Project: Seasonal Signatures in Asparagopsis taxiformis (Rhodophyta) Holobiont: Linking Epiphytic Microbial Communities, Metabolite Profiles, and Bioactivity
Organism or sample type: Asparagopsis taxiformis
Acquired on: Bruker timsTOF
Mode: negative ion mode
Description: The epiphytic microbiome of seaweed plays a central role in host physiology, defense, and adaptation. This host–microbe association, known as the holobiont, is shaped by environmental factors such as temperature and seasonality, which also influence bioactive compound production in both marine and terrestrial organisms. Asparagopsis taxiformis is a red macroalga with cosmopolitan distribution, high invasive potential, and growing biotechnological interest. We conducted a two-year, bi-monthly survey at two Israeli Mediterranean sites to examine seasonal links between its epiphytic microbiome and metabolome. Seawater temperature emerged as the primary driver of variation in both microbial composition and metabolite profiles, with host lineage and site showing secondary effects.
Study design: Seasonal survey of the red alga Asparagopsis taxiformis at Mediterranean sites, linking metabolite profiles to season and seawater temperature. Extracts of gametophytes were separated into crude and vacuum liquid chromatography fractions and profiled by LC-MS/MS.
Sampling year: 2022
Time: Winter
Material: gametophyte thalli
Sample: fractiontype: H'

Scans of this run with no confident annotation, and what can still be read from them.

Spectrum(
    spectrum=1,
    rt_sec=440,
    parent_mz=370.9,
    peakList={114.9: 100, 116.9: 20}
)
Reads as multiply charged ion. This ion alone may not settle the call. (p = 0.90)

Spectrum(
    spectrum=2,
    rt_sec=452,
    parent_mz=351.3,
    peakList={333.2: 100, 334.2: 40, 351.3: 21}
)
Ion formula probably C21H35O4-. This ion alone may not settle the call. (p = 0.86)

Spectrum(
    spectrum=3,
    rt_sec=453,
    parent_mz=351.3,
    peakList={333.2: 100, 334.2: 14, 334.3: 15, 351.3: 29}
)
Ion formula probably C21H35O4-. This ion alone may not settle the call. (p = 0.79)

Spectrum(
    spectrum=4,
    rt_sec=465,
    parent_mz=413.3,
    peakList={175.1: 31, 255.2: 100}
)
Ion formula C23H41O6-; adduct and structure open. This scan alone may not settle the call.

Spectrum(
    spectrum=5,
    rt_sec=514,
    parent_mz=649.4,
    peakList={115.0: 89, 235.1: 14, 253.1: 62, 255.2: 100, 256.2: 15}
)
Ion formula C32H57O13-; adduct and structure open. This scan alone may not settle the call. (p = 0.96)

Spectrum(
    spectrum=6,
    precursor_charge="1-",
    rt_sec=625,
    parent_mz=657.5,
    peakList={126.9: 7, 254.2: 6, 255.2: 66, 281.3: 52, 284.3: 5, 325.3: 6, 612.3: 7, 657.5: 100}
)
Ion formula probably C40H65O7-. This scan alone may not settle the call. (p = 0.70)

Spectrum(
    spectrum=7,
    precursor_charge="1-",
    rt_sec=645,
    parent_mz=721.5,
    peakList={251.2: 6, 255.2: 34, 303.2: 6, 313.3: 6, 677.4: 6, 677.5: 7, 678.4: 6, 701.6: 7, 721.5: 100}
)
Ion formula probably C38H74O10P-.
